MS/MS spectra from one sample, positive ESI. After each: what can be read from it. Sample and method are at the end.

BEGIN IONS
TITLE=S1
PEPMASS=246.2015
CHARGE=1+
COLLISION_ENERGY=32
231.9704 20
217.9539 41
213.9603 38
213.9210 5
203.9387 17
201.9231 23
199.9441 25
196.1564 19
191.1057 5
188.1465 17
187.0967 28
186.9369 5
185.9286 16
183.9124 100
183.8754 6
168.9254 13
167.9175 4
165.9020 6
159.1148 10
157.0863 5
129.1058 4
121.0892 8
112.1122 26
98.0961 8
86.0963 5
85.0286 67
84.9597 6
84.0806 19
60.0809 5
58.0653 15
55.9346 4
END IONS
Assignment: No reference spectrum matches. Formula: undetermined. Small ions: 112.1122 C7H14N+, 98.0961 C6H12N+, 86.0963 C5H12N+, 84.0806 C5H10N+, 60.0809 C3H10N+, 58.0653 C3H8N+. Often a marker: 84.0806 (lysine or pipecolate immonium); isomers are possible. The spectrum may be mixed. Eluted at 338 s.

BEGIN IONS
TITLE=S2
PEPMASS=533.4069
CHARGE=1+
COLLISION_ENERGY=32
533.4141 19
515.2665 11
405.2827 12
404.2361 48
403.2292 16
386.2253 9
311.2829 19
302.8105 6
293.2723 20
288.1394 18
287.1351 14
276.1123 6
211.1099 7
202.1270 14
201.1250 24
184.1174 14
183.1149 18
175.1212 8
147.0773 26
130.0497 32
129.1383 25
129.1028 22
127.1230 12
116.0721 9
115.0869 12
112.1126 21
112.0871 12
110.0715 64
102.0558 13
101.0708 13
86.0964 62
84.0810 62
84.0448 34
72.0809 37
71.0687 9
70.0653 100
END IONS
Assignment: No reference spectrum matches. Formula: undetermined. Small ions: 130.0497 C5H8NO3+, 129.1383 C7H17N2+, 129.1028 C6H13N2O+, 127.1230 C7H15N2+, 115.0869 C5H11N2O+, 112.1126 C7H14N+, 112.0871 C5H10N3+, 110.0715 C5H8N3+, 101.0708 C4H9N2O+, 86.0964 C5H12N+, 84.0810 C5H10N+, 84.0448 C4H6NO+, 72.0809 C4H10N+, 70.0653 C4H8N+. Often a marker: 110.0715 (histidine immonium), 86.0964 (leucine or isoleucine immonium), 84.0810 (lysine or pipecolate immonium); isomers are possible. The spectrum may be mixed. Eluted at 338 s.

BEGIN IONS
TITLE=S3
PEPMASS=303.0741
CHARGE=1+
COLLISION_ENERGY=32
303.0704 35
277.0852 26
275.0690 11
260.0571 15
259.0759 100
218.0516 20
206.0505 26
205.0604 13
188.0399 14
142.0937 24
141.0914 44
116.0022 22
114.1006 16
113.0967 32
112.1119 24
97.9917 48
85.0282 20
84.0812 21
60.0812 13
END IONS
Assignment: The ion is C13H16KN2O4+. Another ion of the same compound would help confirm this. Eluted at 342 s.

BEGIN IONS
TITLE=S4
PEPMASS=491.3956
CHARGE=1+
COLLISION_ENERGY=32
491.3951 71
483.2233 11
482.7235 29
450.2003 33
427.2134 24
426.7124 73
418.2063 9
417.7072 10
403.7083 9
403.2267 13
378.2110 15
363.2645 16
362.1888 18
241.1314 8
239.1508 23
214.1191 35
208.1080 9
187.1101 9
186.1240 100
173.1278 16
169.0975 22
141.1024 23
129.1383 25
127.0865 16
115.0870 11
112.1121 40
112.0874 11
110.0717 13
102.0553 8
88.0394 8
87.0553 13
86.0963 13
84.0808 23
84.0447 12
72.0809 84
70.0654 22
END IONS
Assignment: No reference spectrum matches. Formula: undetermined. Small ions: 169.0975 C8H13N2O2+, 141.1024 C7H13N2O+, 129.1383 C7H17N2+, 127.0865 C6H11N2O+, 115.0870 C5H11N2O+, 112.1121 C7H14N+, 112.0874 C5H10N3+, 110.0717 C5H8N3+, 102.0553 C4H8NO2+, 88.0394 C3H6NO2+, 87.0553 C3H7N2O+, 86.0963 C5H12N+, 84.0808 C5H10N+, 84.0447 C4H6NO+, 72.0809 C4H10N+, 70.0654 C4H8N+. Often a marker: 84.0808 (lysine or pipecolate immonium), 70.0654 (proline immonium); isomers are possible. The spectrum may be mixed. Eluted at 343 s.

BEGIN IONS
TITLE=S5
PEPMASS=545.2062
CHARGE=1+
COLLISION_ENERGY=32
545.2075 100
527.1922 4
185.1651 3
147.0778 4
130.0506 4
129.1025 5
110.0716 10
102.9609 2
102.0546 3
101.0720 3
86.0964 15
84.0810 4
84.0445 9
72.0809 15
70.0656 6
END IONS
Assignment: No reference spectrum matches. Candidate ion formulas, none certain: C20H34N4NaO12+ (score 0.52, explains 85%). If right, neutral C20H34N4O12, [M+Na]+. Under C20H34N4NaO12+: assigned ions: 185.1651 C10H21N2O+, 147.0778 C8H12NaO+, 130.0506 C5H8NO3+, 129.1025 C6H13N2O+, 110.0716 C5H8N3+, 102.0546 C4H8NO2+, 101.0720 C4H9N2O+, 86.0964 C5H12N+, 84.0810 C5H10N+, 84.0445 C4H6NO+, 72.0809 C4H10N+, 70.0656 C4H8N+. The spectrum may be mixed. Eluted at 344 s.

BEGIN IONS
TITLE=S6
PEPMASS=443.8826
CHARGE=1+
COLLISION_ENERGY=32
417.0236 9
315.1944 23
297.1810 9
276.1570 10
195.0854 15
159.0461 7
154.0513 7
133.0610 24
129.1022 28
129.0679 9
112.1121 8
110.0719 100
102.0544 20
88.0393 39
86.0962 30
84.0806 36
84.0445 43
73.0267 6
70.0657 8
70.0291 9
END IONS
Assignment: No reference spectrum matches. Formula: undetermined. Small ions: 129.1022 C6H13N2O+, 112.1121 C7H14N+, 110.0719 C5H8N3+, 88.0393 C3H6NO2+, 86.0962 C5H12N+, 84.0806 C5H10N+, 84.0445 C4H6NO+, 70.0657 C4H8N+, 70.0291 C3H4NO+. Often a marker: 110.0719 (histidine immonium), 86.0962 (leucine or isoleucine immonium), 84.0806 (lysine or pipecolate immonium); isomers are possible. The spectrum may be mixed. Eluted at 345 s.

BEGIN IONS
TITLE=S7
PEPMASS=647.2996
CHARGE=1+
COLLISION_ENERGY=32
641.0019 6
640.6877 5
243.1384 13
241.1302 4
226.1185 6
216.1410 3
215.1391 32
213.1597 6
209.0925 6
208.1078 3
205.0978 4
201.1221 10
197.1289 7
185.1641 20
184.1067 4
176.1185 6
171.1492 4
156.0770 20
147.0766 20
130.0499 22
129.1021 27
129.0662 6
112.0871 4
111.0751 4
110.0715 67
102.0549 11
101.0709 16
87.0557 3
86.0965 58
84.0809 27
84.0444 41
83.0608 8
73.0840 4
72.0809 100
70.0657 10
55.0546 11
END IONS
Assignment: C25H43N8O12+; most likely C25H42N8O12 as [M+H]+. No structure assigned. Class: Polypeptides. This scan alone may not settle the call. Confidence 0.89. Eluted at 345 s.
Assigned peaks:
55.0546: C4H7+
70.0657: C4H8N+
72.0809: C4H10N+
83.0608: C4H7N2+
84.0444: C4H6NO+
84.0809: C5H10N+
86.0965: C5H12N+
101.0709: C4H9N2O+
102.0549: C4H8NO2+
110.0715: C5H8N3+
112.0871: C5H10N3+
129.0662: C5H9N2O2+
129.1021: C6H13N2O+
130.0499: C5H8NO3+
147.0766: C5H11N2O3+
156.0770: C6H10N3O2+
176.1185: C10H14N3+
185.1641: C10H21N2O+
197.1289: C10H17N2O2+
205.0978: C11H13N2O2+
209.0925: C10H13N2O3+
213.1597: C11H21N2O2+
215.1391: C10H19N2O3+
226.1185: C10H16N3O3+
243.1384: C16H19O2+
Candidates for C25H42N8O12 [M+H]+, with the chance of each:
CC(C)C(NC(=O)C(N)CC(=O)O)C(=O)NC(CCCNC(=N)N)C(=O)NC(CCC(=O)O)C(=O)NC(CCC(=O)O)C(=O)O (in silico): 16%
not listed: 84%

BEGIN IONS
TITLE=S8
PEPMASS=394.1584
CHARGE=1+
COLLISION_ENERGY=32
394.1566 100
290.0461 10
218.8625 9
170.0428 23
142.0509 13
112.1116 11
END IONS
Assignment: C16H25N3NaO7+; most likely C16H25N3O7 as [M+Na]+. No structure assigned. This scan alone may not settle the call. Confidence 0.92. Eluted at 346 s.
Assigned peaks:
112.1116: C7H14N+
142.0509: C6H8NO3+
170.0428: C5H9NNaO4+
394.1566: C16H25N3NaO7+ precursor
Candidates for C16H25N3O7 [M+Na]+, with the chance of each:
CCC(C)C(NC(=O)C1CCC(=O)N1)C(=O)NC(CCC(=O)O)C(=O)O (in silico): 12%
CC(C)CC(NC(=O)C1CCC(=O)N1)C(=O)NC(CCC(=O)O)C(=O)O (in silico): 5%
not listed: 83%

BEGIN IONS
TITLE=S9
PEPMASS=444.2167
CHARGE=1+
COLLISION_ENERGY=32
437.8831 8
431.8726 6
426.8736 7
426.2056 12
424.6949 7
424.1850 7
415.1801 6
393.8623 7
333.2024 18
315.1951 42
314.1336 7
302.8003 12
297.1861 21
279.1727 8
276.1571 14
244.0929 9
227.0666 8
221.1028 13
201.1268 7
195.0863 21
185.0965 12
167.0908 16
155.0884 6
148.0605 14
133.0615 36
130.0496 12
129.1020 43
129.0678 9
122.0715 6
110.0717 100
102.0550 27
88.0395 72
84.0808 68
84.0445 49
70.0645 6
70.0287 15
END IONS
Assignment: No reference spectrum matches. Candidate ion formulas, none certain: C20H34N3O6S+ (score 0.40, explains 83%). Small ions: 148.0605 C5H10NO4+, 130.0496 C5H8NO3+, 129.1020 C6H13N2O+, 122.0715 C6H8N3+, 110.0717 C5H8N3+, 102.0550 C4H8NO2+, 88.0395 C3H6NO2+, 84.0808 C5H10N+, 84.0445 C4H6NO+, 70.0287 C3H4NO+. Often a marker: 110.0717 (histidine immonium), 84.0808 (lysine or pipecolate immonium), 84.0445 (glutamate or glutamine fragment); isomers are possible. The spectrum may be mixed. Eluted at 347 s.

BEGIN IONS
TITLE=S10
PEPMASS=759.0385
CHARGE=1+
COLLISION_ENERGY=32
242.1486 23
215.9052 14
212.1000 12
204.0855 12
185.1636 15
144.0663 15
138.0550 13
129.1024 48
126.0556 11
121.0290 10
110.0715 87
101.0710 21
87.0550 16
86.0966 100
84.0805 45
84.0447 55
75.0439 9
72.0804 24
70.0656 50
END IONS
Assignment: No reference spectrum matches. Formula: undetermined. Small ions: 138.0550 C7H8NO2+, 129.1024 C6H13N2O+, 126.0556 C6H8NO2+, 110.0715 C5H8N3+, 101.0710 C4H9N2O+, 87.0550 C3H7N2O+, 86.0966 C5H12N+, 84.0805 C5H10N+, 84.0447 C4H6NO+, 75.0439 C3H7O2+, 72.0804 C4H10N+, 70.0656 C4H8N+. Often a marker: 110.0715 (histidine immonium), 86.0966 (leucine or isoleucine immonium), 84.0805 (lysine or pipecolate immonium); isomers are possible. Eluted at 347 s.

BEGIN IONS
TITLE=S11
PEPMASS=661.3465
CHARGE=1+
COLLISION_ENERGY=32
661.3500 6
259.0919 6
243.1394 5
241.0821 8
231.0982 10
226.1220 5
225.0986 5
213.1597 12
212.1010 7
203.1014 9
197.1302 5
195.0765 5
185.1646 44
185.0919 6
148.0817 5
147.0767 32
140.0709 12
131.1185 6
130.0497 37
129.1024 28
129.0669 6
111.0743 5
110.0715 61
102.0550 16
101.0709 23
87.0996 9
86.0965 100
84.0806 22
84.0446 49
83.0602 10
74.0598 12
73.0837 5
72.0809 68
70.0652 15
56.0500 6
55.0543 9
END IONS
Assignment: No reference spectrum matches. Formula: undetermined. Small ions: 147.0767 C5H11N2O3+, 140.0709 C7H10NO2+, 131.1185 C6H15N2O+, 130.0497 C5H8NO3+, 129.1024 C6H13N2O+, 110.0715 C5H8N3+, 102.0550 C4H8NO2+, 101.0709 C4H9N2O+, 86.0965 C5H12N+, 84.0806 C5H10N+, 84.0446 C4H6NO+, 83.0602 C4H7N2+, 74.0598 C3H8NO+, 72.0809 C4H10N+, 70.0652 C4H8N+, 56.0500 C3H6N+, 55.0543 C4H7+. Often a marker: 110.0715 (histidine immonium), 86.0965 (leucine or isoleucine immonium), 84.0806 (lysine or pipecolate immonium); isomers are possible. The spectrum may be mixed. Eluted at 347 s.

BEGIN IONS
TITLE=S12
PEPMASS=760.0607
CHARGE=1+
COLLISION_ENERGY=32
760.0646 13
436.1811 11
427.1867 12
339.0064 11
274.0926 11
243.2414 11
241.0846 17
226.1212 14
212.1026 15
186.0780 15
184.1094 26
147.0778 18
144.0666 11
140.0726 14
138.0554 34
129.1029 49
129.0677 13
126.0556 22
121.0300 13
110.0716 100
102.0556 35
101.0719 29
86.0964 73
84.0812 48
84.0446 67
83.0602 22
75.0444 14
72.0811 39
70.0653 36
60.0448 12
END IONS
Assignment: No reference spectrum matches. Formula: undetermined. Small ions: 138.0554 C7H8NO2+, 126.0556 C6H8NO2+, 110.0716 C5H8N3+, 86.0964 C5H12N+, 84.0812 C5H10N+, 84.0446 C4H6NO+, 83.0602 C4H7N2+, 75.0444 C3H7O2+, 72.0811 C4H10N+, 70.0653 C4H8N+, 60.0448 C2H6NO+. Often a marker: 110.0716 (histidine immonium), 86.0964 (leucine or isoleucine immonium), 84.0812 (lysine or pipecolate immonium); isomers are possible. The spectrum may be mixed. Eluted at 347 s.

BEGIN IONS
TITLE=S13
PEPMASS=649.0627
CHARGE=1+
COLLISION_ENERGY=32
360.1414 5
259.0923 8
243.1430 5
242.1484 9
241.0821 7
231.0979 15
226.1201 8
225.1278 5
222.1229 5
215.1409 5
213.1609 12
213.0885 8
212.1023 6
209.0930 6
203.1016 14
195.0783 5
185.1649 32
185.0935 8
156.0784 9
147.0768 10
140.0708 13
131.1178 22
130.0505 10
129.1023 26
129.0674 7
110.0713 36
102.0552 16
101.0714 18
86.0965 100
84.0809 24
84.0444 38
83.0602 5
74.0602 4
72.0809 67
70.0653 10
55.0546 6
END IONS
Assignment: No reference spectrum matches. Formula: undetermined. Small ions: 147.0768 C5H11N2O3+, 140.0708 C7H10NO2+, 131.1178 C6H15N2O+, 130.0505 C5H8NO3+, 129.1023 C6H13N2O+, 110.0713 C5H8N3+, 102.0552 C4H8NO2+, 101.0714 C4H9N2O+, 86.0965 C5H12N+, 84.0809 C5H10N+, 84.0444 C4H6NO+, 83.0602 C4H7N2+, 72.0809 C4H10N+, 70.0653 C4H8N+, 55.0546 C4H7+. Often a marker: 110.0713 (histidine immonium), 86.0965 (leucine or isoleucine immonium), 84.0809 (lysine or pipecolate immonium); isomers are possible. The spectrum may be mixed. Eluted at 348 s.

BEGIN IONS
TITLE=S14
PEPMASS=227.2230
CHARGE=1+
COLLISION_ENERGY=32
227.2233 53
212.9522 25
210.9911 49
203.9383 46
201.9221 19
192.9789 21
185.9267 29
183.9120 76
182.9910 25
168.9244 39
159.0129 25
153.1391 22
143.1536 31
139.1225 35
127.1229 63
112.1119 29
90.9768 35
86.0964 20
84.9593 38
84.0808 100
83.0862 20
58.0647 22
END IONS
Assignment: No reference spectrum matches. Formula: undetermined. Small ions: 153.1391 C9H17N2+, 127.1229 C7H15N2+, 112.1119 C7H14N+, 86.0964 C5H12N+, 84.0808 C5H10N+, 58.0647 C3H8N+. Often a marker: 86.0964 (leucine or isoleucine immonium), 84.0808 (lysine or pipecolate immonium); isomers are possible. Eluted at 348 s.

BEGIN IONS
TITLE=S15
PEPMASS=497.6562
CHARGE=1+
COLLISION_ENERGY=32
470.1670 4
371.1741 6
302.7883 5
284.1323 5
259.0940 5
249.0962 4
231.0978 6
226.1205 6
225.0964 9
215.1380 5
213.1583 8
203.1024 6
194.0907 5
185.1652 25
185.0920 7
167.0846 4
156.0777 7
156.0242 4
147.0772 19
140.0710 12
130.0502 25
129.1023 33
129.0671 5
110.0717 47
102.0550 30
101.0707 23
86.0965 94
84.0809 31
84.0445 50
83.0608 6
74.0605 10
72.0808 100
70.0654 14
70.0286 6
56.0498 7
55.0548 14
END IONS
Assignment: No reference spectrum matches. Formula: undetermined. Small ions: 140.0710 C7H10NO2+, 130.0502 C5H8NO3+, 129.1023 C6H13N2O+, 110.0717 C5H8N3+, 102.0550 C4H8NO2+, 101.0707 C4H9N2O+, 86.0965 C5H12N+, 84.0809 C5H10N+, 84.0445 C4H6NO+, 83.0608 C4H7N2+, 74.0605 C3H8NO+, 72.0808 C4H10N+, 70.0654 C4H8N+, 70.0286 C3H4NO+, 56.0498 C3H6N+, 55.0548 C4H7+. Often a marker: 110.0717 (histidine immonium), 86.0965 (leucine or isoleucine immonium), 84.0809 (lysine or pipecolate immonium); isomers are possible. The spectrum may be mixed. Eluted at 348 s.

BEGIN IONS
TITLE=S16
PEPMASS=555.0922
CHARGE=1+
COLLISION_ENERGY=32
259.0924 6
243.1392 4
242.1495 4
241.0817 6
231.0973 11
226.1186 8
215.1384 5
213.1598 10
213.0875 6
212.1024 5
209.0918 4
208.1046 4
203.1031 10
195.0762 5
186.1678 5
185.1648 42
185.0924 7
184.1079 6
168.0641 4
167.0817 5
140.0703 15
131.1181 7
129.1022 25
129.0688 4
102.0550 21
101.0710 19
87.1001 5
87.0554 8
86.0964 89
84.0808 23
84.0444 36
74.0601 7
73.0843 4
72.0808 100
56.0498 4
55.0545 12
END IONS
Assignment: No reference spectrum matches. Formula: undetermined. Small ions: 140.0703 C7H10NO2+, 131.1181 C6H15N2O+, 129.1022 C6H13N2O+, 102.0550 C4H8NO2+, 101.0710 C4H9N2O+, 87.0554 C3H7N2O+, 86.0964 C5H12N+, 84.0808 C5H10N+, 84.0444 C4H6NO+, 74.0601 C3H8NO+, 72.0808 C4H10N+, 55.0545 C4H7+. Often a marker: 86.0964 (leucine or isoleucine immonium), 84.0808 (lysine or pipecolate immonium), 84.0444 (glutamate or glutamine fragment); isomers are possible. The spectrum may be mixed. Eluted at 348 s.

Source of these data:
Sample origin: Homo sapiens
Mass spectrometer: Thermo Q Exactive HF-X Orbitrap
Material: seminal plasma
Clinical group: low semen quality
Birth outcome: Not-live birth
Sample metadata: seminal quality: LSQ
Study: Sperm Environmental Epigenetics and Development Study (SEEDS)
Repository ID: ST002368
